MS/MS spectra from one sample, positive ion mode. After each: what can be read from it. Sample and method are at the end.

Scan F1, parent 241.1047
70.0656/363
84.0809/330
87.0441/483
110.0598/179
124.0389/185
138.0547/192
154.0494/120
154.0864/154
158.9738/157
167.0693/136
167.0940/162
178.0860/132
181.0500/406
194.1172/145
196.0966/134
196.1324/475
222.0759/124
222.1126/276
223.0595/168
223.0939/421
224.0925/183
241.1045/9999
Neutral losses: H2O to 223.0939. Small ions: 110.0598 C6H8NO+, 87.0441 C4H7O2+, 84.0809 C5H10N+, 70.0656 C4H8N+. Possible markers: 84.0809 (lysine or pipecolate immonium), 70.0656 (proline immonium). No confident formula. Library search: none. Eluted at 0.5 min.

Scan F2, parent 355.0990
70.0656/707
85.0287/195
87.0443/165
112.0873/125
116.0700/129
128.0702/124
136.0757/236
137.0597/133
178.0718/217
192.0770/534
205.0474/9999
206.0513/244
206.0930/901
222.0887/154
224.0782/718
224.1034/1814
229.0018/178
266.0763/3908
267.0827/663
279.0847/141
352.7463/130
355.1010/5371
C14H20NaO9+; most likely C14H20O9 as [M+Na]+. No structure assigned. Class: Organooxygen compounds. This scan alone may not settle the call. Eluted at 0.5 min.
Assigned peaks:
- 355.1010 precursor
- 266.0763 C11H15NaO6+•
- 205.0474 C9H10NaO4+
Ranked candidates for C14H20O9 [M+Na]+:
- Koaburaside, COc1cc(OC2OC(CO)C(O)C(O)C2O)cc(OC)c1O (0.09)
- Leonuriside A, COc1cc(O)cc(OC)c1OC1OC(CO)C(O)C(O)C1O (0.05)
- not listed (0.86)

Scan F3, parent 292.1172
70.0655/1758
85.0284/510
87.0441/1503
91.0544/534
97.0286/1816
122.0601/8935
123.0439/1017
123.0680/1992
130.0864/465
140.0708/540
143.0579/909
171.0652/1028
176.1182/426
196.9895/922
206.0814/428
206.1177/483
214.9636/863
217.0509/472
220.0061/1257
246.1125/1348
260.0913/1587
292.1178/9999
Composition C15H18NO5+; not identified further. This scan alone may not settle the call. Eluted at 0.5 min.
Assigned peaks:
- 292.1178 precursor
- 260.0913 C14H14NO4+ (loss of CH4O)
- 246.1125 C14H16NO3+ (loss of CH2O2)
- 206.1177 C12H16NO2+ (loss of C3H2O3)
- 206.0814 C11H12NO3+ (loss of C4H6O2)
- 171.0652 C8H11O4+
- 140.0708 C7H10NO2+
- 130.0864 C6H12NO2+
- 123.0680 C7H9NO+•
- 123.0439 C7H7O2+
- 122.0601 C7H8NO+
- 97.0286 C5H5O2+
- 91.0544 C7H7+
- 87.0441 C4H7O2+
- 85.0284 C4H5O2+
- 70.0655 C4H8N+

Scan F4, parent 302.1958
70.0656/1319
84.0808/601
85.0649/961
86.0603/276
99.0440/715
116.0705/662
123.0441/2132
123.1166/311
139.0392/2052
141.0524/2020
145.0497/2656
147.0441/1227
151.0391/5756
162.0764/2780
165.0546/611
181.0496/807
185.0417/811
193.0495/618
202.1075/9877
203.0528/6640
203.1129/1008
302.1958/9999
Tentative composition C15H28NO5+. Eluted at 0.5 min.
Assigned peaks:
- 302.1958 precursor
- 202.1075 C9H16NO4+
- 165.0546 C9H9O3+
- 162.0764 C6H12NO4+
- 151.0391 C8H7O3+
- 147.0441 C9H7O2+
- 145.0497 C6H9O4+
- 139.0392 C7H7O3+
- 123.0441 C7H7O2+
- 116.0705 C5H10NO2+
- 99.0440 C5H7O2+
- 85.0649 C5H9O+
- 84.0808 C5H10N+
- 70.0656 C4H8N+
Ranked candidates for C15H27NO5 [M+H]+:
- CC1(C)CC(O)CC(C)(C)N1CCOC(=O)CCC(=O)O (0.22)
- CC1(C)CC(O)CC(C)(C)N1CCOC(=O)CCOC=O (0.08)
- not listed (0.70)

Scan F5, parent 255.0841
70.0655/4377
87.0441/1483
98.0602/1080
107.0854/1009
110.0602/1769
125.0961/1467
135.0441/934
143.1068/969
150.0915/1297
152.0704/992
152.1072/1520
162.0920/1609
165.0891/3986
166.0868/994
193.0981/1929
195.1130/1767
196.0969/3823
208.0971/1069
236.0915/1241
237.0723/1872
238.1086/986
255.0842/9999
Small ions: 152.0704 C8H10NO2+, 150.0915 C9H12NO+, 143.1068 C8H15O2+, 125.0961 C8H13O+, 110.0602 C6H8NO+, 98.0602 C5H8NO+, 87.0441 C4H7O2+, 70.0655 C4H8N+. Possible markers: 70.0655 (proline immonium). No confident formula. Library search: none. Eluted at 0.5 min.

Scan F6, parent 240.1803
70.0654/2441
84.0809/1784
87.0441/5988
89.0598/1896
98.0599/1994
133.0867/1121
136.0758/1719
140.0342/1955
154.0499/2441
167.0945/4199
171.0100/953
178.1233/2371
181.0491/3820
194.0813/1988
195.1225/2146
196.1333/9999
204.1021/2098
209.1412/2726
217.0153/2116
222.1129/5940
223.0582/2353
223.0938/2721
Neutral losses: C2H7N to 195.1225. No confident formula. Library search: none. Eluted at 0.5 min.

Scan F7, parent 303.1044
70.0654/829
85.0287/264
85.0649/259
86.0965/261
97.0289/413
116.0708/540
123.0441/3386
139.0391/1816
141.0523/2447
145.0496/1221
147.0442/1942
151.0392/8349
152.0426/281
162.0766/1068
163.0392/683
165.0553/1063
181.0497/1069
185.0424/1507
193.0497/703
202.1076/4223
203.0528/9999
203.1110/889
Neutral losses: C6H10O5 to 141.0523. Small ions: 145.0496 C6H9O4+, 139.0391 C7H7O3+, 123.0441 C7H7O2+, 70.0654 C4H8N+. No confident formula. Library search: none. Eluted at 0.5 min.

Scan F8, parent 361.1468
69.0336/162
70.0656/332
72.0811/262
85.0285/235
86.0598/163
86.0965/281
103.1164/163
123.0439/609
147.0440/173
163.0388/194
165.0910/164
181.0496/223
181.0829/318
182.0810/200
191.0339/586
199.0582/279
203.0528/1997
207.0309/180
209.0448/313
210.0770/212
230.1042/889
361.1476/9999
Neutral losses: C6H12O6 to 181.0829. Small ions: 123.0439 C7H7O2+, 86.0965 C5H12N+, 86.0598 C4H8NO+, 85.0285 C4H5O2+, 72.0811 C4H10N+, 70.0656 C4H8N+, 69.0336 C4H5O+. Possible markers: 70.0656 (proline immonium). No confident formula. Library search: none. Eluted at 0.5 min.

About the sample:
Mass spectrometer: Q Exactive
Run type: blank
Method: C18 RP-UHPLC Q Exactive positive
Title: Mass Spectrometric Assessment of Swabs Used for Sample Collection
